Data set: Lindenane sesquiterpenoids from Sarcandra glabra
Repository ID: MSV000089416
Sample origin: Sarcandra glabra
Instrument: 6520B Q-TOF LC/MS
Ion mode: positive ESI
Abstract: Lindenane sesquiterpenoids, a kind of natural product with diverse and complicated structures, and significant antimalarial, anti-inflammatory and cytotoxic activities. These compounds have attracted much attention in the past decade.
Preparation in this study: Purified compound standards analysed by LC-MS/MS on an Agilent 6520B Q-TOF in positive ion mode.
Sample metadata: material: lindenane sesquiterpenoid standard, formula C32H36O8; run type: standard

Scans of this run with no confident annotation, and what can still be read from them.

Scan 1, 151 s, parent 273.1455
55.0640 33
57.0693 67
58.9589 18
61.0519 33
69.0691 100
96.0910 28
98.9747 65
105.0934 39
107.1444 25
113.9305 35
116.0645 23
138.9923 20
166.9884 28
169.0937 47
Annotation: Best ion formula, uncertain: C15H22NaO3+. Some main peaks are unassigned, so the spectrum may be mixed.

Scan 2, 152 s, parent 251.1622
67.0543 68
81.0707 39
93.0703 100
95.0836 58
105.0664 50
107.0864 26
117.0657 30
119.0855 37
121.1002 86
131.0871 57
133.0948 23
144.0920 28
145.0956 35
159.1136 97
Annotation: Best ion formula, uncertain: C15H23O3+. Some main peaks are unassigned, so the spectrum may be mixed.

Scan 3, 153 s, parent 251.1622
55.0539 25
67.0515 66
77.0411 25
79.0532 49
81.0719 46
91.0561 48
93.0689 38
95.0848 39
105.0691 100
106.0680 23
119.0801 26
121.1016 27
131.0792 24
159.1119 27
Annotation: Best ion formula, uncertain: C15H23O3+. Some main peaks are unassigned, so the spectrum may be mixed.

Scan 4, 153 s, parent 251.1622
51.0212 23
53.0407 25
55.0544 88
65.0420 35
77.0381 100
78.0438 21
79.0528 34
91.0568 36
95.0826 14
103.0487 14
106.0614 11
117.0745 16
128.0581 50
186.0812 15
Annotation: Best ion formula, uncertain: C15H23O3+. A better scan would help confirm this. Some main peaks are unassigned, so the spectrum may be mixed.

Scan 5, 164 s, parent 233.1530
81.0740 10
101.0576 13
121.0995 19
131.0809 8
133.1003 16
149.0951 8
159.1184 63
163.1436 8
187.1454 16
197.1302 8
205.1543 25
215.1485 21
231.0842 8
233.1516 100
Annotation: Composition C15H21O2+; not identified further.

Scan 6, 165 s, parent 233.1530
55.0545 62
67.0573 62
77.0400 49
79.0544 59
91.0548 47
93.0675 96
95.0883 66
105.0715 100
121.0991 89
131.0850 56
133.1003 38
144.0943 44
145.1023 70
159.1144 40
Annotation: Composition C15H21O2+; not identified further. Some main peaks are unassigned, so the spectrum may be mixed.

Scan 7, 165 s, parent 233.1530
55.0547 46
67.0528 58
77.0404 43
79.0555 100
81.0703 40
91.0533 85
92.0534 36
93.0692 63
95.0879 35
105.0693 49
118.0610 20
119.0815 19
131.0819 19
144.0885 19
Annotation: Composition C15H21O2+; not identified further.

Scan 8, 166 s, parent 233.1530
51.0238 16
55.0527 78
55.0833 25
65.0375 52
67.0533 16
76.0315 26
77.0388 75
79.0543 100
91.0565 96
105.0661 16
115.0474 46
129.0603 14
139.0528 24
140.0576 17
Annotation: Likely formula C15H20O2 ([M+H]+, ion C15H21O2+). Some main peaks are unassigned, so the spectrum may be mixed.

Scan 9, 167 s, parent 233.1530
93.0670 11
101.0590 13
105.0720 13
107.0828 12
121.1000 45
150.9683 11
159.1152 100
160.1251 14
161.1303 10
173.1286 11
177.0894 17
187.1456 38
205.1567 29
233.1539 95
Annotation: Composition C15H21O2+; not identified further. A better scan would help confirm this.

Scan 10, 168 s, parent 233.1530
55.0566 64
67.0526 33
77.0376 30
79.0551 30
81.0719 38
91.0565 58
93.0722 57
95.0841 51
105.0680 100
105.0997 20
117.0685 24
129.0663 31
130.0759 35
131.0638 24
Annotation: Composition C15H21O2+; not identified further. Some main peaks are unassigned, so the spectrum may be mixed.

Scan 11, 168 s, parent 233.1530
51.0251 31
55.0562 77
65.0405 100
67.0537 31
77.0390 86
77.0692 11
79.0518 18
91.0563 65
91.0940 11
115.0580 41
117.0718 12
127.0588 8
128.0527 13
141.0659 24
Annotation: Best ion formula, uncertain: C15H21O2+. Some main peaks are unassigned, so the spectrum may be mixed.

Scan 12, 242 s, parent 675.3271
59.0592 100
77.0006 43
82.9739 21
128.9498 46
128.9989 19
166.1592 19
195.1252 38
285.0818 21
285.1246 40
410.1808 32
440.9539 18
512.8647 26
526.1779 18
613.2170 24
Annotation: Low-mass fragments fit 166.1592 C11H20N+, 59.0592 C2H7N2+.

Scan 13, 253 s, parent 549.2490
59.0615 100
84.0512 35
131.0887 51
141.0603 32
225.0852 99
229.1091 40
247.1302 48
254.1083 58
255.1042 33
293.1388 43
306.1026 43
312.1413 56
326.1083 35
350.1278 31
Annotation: Low-mass fragments fit 59.0615 C2H7N2+.

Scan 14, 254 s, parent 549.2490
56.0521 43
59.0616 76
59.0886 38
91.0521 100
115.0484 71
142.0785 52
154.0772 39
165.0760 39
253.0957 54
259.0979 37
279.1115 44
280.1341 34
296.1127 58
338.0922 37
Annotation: Low-mass fragments fit 59.0616 C2H7N2+.

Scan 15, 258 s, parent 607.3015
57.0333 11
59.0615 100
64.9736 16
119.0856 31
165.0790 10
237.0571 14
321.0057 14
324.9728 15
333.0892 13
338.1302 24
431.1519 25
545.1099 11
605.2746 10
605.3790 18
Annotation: Low-mass fragments fit 119.0856 C9H11+, 59.0615 C2H7N2+, 57.0333 C3H5O+.

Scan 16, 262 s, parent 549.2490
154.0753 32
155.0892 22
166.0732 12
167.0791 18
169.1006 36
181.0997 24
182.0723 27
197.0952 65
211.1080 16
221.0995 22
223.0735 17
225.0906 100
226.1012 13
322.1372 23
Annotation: Unknown.

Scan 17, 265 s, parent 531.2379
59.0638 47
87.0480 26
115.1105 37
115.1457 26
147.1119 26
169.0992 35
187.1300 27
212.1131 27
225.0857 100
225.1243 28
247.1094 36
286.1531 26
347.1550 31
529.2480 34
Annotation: Low-mass fragments fit 147.1119 C6H15N2O2+.

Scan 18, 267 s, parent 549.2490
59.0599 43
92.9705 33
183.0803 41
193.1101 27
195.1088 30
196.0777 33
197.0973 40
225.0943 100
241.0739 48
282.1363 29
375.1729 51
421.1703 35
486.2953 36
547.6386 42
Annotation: Low-mass fragments fit 59.0599 C2H7N2+.

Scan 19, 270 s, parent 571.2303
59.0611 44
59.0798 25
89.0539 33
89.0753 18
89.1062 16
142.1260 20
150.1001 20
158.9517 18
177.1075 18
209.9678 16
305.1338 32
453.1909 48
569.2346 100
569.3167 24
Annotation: Low-mass fragments fit 89.1062 C4H13N2+, 59.0611 C2H7N2+.

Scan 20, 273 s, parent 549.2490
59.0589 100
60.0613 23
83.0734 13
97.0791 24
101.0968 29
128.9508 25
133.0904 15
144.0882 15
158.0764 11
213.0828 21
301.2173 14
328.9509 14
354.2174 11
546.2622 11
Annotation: Low-mass fragments fit 101.0968 C6H13O+.

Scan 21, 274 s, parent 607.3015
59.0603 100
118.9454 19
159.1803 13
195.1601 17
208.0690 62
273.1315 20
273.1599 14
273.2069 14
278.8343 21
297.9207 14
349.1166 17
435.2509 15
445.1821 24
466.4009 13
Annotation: Low-mass fragments fit 59.0603 C2H7N2+.
